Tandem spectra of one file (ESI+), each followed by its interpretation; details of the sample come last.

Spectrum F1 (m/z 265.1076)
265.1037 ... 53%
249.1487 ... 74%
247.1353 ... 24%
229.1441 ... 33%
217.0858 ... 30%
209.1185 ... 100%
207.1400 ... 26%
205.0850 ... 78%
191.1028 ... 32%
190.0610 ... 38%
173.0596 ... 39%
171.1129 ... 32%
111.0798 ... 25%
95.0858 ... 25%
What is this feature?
Neutral losses: C2H4O2 to 205.0850. Low-mass fragments fit 95.0858 C7H11+. Elutes at 190 s.

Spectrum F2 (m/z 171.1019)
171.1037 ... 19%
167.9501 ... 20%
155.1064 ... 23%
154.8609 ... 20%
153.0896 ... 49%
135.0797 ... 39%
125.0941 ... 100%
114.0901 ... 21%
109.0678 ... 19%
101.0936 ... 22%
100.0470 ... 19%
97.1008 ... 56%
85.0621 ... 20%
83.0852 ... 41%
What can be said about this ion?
C9H15O3+; most likely C9H14O3 as [M+H]+. No structure assigned. Elutes at 192 s.

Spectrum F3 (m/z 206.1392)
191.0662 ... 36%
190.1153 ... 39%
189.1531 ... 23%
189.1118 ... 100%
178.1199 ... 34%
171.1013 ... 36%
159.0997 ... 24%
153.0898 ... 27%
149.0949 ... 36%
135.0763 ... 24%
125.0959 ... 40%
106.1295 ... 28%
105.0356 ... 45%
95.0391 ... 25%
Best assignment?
The ion is C9H20NO4+. Some main peaks are unassigned, so the spectrum may be mixed. Elutes at 192 s.

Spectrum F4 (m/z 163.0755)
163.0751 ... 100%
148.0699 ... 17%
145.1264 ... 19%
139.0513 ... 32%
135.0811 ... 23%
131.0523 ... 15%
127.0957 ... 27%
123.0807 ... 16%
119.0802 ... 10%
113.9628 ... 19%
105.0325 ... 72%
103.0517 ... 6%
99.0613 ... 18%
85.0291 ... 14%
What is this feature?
C10H11O2+; most likely C10H10O2 as [M+H]+. No structure assigned. Elutes at 197 s.

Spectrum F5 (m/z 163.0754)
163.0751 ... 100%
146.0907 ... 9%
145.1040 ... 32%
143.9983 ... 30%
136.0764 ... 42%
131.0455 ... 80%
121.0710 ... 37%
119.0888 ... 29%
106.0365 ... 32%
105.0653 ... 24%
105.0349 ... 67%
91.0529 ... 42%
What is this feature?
C10H11O2+; most likely C10H10O2 as [M+H]+. No structure assigned. Elutes at 208 s.

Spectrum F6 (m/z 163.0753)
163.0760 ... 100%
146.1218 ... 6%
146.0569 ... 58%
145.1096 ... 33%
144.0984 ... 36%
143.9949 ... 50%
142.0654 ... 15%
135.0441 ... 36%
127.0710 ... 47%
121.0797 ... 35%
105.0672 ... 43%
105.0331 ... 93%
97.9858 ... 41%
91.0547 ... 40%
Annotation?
C10H11O2+; most likely C10H10O2 as [M+H]+. No structure assigned. Elutes at 209 s.

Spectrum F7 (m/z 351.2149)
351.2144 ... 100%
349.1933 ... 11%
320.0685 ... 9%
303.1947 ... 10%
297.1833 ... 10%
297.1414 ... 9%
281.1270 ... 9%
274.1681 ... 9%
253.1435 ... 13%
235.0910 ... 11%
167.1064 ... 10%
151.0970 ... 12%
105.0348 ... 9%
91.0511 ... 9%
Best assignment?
Ion formula probably C18H32NaO5+. Another ion of the same compound would help confirm this. Elutes at 211 s.

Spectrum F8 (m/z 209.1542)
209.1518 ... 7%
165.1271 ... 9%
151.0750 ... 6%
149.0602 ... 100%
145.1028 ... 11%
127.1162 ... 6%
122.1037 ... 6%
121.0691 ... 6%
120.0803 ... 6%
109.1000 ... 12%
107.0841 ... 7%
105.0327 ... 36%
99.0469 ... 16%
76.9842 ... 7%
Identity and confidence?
Ion formula probably C13H21O2+. Some main peaks are unassigned, so the spectrum may be mixed. Elutes at 212 s.

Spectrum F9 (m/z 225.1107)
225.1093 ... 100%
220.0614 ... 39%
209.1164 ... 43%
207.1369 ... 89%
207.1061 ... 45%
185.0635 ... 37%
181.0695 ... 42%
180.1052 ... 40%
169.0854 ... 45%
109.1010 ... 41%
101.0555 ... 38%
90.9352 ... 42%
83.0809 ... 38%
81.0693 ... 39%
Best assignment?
The ion is C10H18NaO4+. Another ion of the same compound would help confirm this. Some main peaks are unassigned, so the spectrum may be mixed. Elutes at 216 s.

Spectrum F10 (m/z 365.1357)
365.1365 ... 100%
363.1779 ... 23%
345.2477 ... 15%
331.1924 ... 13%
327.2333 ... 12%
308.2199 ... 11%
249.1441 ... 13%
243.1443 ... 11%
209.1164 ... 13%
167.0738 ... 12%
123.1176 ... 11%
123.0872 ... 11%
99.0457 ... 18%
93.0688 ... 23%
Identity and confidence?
Ion formula probably C20H22NaO5+. Another ion of the same compound would help confirm this. Elutes at 219 s.

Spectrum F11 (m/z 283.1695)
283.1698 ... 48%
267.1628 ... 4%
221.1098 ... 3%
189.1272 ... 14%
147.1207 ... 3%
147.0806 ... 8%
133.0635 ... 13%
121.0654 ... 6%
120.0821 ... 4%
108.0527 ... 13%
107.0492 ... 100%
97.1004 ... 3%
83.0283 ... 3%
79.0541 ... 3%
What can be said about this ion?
Ion formula probably C19H23O2+. A better scan would help confirm this. Estimated probability 0.80. Elutes at 227 s.
Assigned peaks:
m/z 107.0492 C7H7O+
m/z 121.0654 C8H9O+
m/z 147.0806 C10H11O+
m/z 189.1272 C13H17O+
m/z 283.1698 C19H23O2+ (precursor)

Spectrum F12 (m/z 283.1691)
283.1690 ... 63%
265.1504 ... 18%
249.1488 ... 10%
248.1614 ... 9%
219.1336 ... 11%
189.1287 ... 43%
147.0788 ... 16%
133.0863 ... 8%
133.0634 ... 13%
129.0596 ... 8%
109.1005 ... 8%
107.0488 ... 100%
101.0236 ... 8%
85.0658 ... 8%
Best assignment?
Ion formula probably C19H23O2+. Elutes at 229 s.

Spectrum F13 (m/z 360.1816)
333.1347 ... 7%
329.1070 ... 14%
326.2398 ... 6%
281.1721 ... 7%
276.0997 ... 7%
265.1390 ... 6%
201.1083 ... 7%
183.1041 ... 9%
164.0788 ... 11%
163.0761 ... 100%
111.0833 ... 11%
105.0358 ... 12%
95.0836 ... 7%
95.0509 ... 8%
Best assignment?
Ion formula probably C20H26NO5+. Estimated probability 0.88. Elutes at 230 s.
Assigned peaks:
m/z 163.0761 C10H11O2+

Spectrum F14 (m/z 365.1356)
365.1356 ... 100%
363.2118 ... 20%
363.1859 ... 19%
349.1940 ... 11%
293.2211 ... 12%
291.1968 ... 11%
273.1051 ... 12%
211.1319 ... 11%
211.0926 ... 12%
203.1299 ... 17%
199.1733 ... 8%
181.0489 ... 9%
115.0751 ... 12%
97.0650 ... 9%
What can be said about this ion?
Ion formula probably C20H22NaO5+. Another ion of the same compound would help confirm this. Elutes at 231 s.

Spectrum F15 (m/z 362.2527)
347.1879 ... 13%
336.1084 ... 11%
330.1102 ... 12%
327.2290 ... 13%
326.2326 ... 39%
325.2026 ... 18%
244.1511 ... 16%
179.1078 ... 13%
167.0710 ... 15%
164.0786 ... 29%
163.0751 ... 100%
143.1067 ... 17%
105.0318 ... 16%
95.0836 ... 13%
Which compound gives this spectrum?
Ion formula probably C18H36NO6+. A better scan would help confirm this. Estimated probability 0.53. Elutes at 233 s.
Assigned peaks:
m/z 143.1067 C8H15O2+
m/z 163.0751 C10H11O2+
m/z 167.0710 C9H11O3+
m/z 179.1078 C11H15O2+
m/z 326.2326 C18H32NO4+

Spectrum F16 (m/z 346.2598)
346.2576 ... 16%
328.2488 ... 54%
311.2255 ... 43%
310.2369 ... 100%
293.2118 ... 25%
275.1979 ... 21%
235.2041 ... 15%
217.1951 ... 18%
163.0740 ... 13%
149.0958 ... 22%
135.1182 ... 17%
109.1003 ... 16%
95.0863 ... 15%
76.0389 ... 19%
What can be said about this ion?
Ion formula probably C18H36NO5+. Elutes at 235 s.

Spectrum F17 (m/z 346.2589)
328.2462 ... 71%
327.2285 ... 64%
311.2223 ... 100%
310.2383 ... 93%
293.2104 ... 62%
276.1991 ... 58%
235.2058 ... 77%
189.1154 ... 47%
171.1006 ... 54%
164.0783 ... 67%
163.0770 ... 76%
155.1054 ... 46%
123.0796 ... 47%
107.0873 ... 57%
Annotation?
Ion formula probably C18H36NO5+. Elutes at 237 s.

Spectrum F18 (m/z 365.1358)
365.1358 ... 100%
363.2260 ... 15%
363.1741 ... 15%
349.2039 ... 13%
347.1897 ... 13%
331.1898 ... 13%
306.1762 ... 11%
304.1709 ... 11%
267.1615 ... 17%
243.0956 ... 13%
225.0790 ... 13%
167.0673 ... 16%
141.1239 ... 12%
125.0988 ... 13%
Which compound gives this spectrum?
The ion is C20H22NaO5+. Another ion of the same compound would help confirm this. Some main peaks are unassigned, so the spectrum may be mixed. Elutes at 242 s.

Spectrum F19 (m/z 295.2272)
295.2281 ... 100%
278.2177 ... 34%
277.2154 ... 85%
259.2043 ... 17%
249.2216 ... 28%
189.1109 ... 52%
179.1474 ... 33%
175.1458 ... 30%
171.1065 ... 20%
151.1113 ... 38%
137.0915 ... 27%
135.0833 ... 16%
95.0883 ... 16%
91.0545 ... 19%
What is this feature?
The ion is C18H31O3+. Some main peaks are unassigned, so the spectrum may be mixed. Elutes at 255 s.

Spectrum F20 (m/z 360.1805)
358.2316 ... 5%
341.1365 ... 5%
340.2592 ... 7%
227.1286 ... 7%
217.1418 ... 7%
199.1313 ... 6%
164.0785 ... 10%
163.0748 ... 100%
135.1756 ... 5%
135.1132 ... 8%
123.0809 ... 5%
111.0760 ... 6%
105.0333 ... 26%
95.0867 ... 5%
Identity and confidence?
Ion formula probably C20H26NO5+. Estimated probability 0.75. Elutes at 261 s.
Assigned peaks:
m/z 105.0333 C7H5O+
m/z 123.0809 C8H11O+
m/z 163.0748 C10H11O2+
m/z 227.1286 C12H19O4+

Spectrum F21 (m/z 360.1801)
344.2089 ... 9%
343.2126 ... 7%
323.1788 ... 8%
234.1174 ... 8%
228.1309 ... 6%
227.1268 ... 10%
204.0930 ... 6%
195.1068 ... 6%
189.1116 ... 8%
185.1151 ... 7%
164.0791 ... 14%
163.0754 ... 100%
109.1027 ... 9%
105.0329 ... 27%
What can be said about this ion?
Ion formula probably C20H26NO5+. Estimated probability 0.78. Elutes at 270 s.
Assigned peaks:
m/z 105.0329 C7H5O+
m/z 163.0754 C10H11O2+
m/z 189.1116 C9H17O4+
m/z 227.1268 C12H19O4+

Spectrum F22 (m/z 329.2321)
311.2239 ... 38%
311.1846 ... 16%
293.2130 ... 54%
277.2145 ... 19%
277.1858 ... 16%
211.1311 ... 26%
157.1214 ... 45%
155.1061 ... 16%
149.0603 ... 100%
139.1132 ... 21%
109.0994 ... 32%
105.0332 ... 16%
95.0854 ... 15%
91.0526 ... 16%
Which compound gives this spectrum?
The ion is C18H33O5+. A better scan would help confirm this. Elutes at 273 s.

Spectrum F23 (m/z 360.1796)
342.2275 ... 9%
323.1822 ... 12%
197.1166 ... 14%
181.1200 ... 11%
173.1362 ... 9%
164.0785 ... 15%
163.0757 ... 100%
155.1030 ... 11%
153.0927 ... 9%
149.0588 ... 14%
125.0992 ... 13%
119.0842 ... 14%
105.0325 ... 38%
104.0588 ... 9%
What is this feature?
The ion is C20H26NO5+. A better scan would help confirm this. Estimated probability 0.95. Elutes at 275 s.
Assigned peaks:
m/z 105.0325 C7H5O+
m/z 149.0588 C9H9O2+
m/z 163.0757 C10H11O2+
m/z 197.1166 C11H17O3+

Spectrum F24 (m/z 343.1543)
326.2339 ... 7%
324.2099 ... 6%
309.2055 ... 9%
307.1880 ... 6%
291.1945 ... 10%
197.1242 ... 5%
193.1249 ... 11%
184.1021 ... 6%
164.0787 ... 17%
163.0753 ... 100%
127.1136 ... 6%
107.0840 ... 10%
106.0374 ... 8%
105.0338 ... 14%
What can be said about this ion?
[M+H]+ of C20H22O5; probably Di(propylene glycol) dibenzoate, CC(COCC(C)OC(=O)c1ccccc1)OC(=O)c1ccccc1 or a near isomer. Estimated probability 0.74. Elutes at 276 s.
Structure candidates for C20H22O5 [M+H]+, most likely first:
Di(propylene glycol) dibenzoate, CC(COCC(C)OC(=O)c1ccccc1)OC(=O)c1ccccc1 43%
2-(2-benzoyloxypropoxy)propyl benzoate, CC(COC(=O)c1ccccc1)OCC(C)OC(=O)c1ccccc1 3%
none of these 54%
Assigned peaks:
m/z 105.0338 C7H5O+
m/z 163.0753 C10H11O2+

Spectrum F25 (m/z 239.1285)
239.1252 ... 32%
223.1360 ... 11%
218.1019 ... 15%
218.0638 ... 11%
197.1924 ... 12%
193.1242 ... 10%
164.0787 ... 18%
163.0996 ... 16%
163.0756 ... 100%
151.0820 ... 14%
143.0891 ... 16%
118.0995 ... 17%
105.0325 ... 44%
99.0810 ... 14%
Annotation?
C13H19O4+; most likely C13H18O4 as [M+H]+. No structure assigned. Estimated probability 0.81. Elutes at 278 s.
Assigned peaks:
m/z 99.0810 C6H11O+
m/z 105.0325 C7H5O+
m/z 163.0756 C10H11O2+
m/z 239.1252 C13H19O4+ (precursor)

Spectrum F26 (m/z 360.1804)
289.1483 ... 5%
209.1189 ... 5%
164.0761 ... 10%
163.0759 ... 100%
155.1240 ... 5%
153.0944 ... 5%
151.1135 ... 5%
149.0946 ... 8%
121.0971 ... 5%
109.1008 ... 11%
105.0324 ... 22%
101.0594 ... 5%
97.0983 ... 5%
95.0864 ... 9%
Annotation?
Ion formula probably C20H26NO5+. Estimated probability 0.78. Elutes at 283 s.
Assigned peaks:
m/z 95.0864 C7H11+
m/z 101.0594 C5H9O2+
m/z 109.1008 C8H13+
m/z 163.0759 C10H11O2+

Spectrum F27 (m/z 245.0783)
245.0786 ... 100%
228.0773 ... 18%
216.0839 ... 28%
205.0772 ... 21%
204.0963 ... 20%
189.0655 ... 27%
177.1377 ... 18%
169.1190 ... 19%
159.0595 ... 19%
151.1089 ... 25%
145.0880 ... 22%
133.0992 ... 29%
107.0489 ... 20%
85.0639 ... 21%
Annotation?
Ion formula probably C12H14NaO4+. A better scan would help confirm this. Some main peaks are unassigned, so the spectrum may be mixed. Elutes at 284 s.

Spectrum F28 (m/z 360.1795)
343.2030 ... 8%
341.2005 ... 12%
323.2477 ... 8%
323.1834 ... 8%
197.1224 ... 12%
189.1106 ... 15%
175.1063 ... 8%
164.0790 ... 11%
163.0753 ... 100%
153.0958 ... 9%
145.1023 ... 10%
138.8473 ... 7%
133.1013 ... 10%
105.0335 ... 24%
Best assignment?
Ion formula probably C20H26NO5+. A better scan would help confirm this. Estimated probability 0.82. Elutes at 295 s.
Assigned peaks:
m/z 105.0335 C7H5O+
m/z 133.1013 C10H13+
m/z 163.0753 C10H11O2+

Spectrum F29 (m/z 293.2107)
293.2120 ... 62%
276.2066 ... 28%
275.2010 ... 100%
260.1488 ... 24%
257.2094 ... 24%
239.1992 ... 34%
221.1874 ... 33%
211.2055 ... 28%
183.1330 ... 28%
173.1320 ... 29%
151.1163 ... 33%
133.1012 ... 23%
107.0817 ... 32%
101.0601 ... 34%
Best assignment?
Ion formula probably C18H29O3+. Some main peaks are unassigned, so the spectrum may be mixed. Elutes at 297 s.

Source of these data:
Source: Homo sapiens
Acquired on: maXis
Preparation in this study: Swabs of body sites and surfboard extracted; C18 reversed-phase LC-MS in positive mode on a maXis QTOF.
Sample metadata: method: C18 reversed phase, positive mode, maXis; material: skin swab: Ear
Dataset: Surferbiome Ireland
